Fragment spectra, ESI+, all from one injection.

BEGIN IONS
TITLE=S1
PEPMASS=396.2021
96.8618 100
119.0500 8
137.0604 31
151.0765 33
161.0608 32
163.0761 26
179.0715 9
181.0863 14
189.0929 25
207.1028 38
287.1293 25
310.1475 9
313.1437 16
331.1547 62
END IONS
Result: Best ion formula, uncertain: C20H30NO7+. Estimated probability 0.54.
Fragment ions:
- 119.0500 = C8H7O+
- 137.0604 = C8H9O2+
- 151.0765 = C9H11O2+
- 161.0608 = C10H9O2+
- 163.0761 = C10H11O2+
- 179.0715 = C10H11O3+
- 181.0863 = C10H13O3+
- 189.0929 = C12H13O2+
- 207.1028 = C12H15O3+ (C8H15NO4 lost)
- 287.1293 = C17H19O4+ (C3H11NO3 lost)
- 313.1437 = C19H21O4+ (CH9NO3 lost)
- 331.1547 = C19H23O5+ (CH7NO2 lost)

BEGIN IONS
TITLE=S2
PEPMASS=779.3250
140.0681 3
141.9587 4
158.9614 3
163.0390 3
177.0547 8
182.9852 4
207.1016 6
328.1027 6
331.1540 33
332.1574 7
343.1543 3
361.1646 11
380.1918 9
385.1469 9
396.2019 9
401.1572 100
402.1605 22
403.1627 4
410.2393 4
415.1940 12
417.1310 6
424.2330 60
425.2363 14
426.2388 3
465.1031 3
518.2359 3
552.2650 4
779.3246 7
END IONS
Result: Best ion formula, uncertain: C40H52NaO14+. Estimated probability 0.79.
Fragment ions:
- 177.0547 = C10H9O3+
- 207.1016 = C12H15O3+
- 331.1540 = C17H24NaO5+
- 361.1646 = C18H26NaO6+
- 385.1469 = C25H21O4+
- 779.3246 = precursor

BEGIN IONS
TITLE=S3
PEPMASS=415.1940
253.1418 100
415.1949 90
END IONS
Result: Ion C18H32NaO9+, likely [M+Na]+ of C18H32O9; structure open. Estimated probability 0.79.
Fragment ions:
- 253.1418 = C12H22NaO4+ (C6H10O5 lost)
- 415.1949 = precursor
